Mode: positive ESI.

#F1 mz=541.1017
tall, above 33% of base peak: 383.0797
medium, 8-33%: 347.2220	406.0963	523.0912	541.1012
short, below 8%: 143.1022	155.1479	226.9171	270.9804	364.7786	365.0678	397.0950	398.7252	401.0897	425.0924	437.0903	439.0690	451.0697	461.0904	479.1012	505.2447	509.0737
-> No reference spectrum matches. No confident formula. CE 10.

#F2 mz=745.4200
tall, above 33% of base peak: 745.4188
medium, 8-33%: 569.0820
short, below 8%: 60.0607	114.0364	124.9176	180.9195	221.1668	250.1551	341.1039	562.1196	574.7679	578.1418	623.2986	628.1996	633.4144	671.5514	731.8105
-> Best ion formula, uncertain: C32H66NaO17+. Another ion of the same compound would help confirm this. CE 10.

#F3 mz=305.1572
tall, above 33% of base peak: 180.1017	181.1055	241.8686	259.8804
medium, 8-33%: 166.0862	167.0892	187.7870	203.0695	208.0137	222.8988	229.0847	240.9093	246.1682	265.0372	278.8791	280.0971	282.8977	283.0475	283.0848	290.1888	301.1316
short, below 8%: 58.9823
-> Best ion formula, uncertain: C12H26NaO7+. Another ion of the same compound would help confirm this. Some main peaks are unassigned, so the spectrum may be mixed. CE 15.

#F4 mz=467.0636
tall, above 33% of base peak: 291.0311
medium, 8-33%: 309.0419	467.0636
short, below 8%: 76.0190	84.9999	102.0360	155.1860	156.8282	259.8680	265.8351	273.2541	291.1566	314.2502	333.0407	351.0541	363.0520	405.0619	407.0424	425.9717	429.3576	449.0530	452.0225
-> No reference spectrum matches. Ranked ion formulas (unconfirmed): C19H16N4NaO7S+ (60% of fragment height). Neutral losses: C6H8O6 to 291.0311. CE 10.

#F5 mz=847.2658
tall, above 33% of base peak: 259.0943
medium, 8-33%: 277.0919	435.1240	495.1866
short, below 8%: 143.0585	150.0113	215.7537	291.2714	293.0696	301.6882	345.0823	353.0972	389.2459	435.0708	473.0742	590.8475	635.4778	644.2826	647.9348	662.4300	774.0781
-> Likely formula C19H24O10 ([2M+Na]+, ion C38H48NaO20+). Another ion of the same compound would help confirm this. CE 25.
Peak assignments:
  259.0943 C13H16NaO4+
  277.0919 C11H17O8+
  345.0823 C14H17O10+
  435.1240 C28H19O5+
  495.1866 C24H31O11+

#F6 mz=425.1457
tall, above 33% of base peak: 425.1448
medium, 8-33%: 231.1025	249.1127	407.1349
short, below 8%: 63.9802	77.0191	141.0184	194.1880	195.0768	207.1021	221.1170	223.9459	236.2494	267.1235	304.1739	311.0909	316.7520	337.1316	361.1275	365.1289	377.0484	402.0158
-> Best ion formula, uncertain: C20H25O10+. CE 15.
Peak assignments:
  141.0184 C6H5O4+
  207.1021 C12H15O3+
  221.1170 C13H17O3+
  231.1025 C14H15O3+
  249.1127 C14H17O4+
  267.1235 C14H19O5+
  311.0909 C18H15O5+
  407.1349 C20H23O9+ (H2O lost)
  425.1448 C20H25O10+ precursor

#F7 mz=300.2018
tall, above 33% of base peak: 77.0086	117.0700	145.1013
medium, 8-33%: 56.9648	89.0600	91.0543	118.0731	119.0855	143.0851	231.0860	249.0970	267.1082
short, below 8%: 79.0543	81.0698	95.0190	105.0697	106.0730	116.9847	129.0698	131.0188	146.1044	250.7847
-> Tentatively Hexaethylene glycol, OCCOCCOCCOCCOCCOCCO (C12H26O7, [M+NH4]+). A better scan would help confirm this. CE 60.
Peak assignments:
  79.0543 C6H7+
  81.0698 C6H9+
  89.0600 C4H9O2+
  91.0543 C7H7+
  105.0697 C8H9+
  117.0700 C9H9+
  119.0855 C9H11+
  129.0698 C10H9+
  143.0851 C11H11+
  145.1013 C11H13+
Possible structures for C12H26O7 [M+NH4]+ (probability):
  Hexaethylene glycol, OCCOCCOCCOCCOCCOCCO: 0.58
  something else: 0.42

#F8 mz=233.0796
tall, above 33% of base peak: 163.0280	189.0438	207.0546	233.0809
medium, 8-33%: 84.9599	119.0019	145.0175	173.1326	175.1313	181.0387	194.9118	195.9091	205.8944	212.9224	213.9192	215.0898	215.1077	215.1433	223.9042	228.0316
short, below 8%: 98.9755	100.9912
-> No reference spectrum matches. No confident formula. CE 20.

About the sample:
Source given for the study: Homo sapiens
Project: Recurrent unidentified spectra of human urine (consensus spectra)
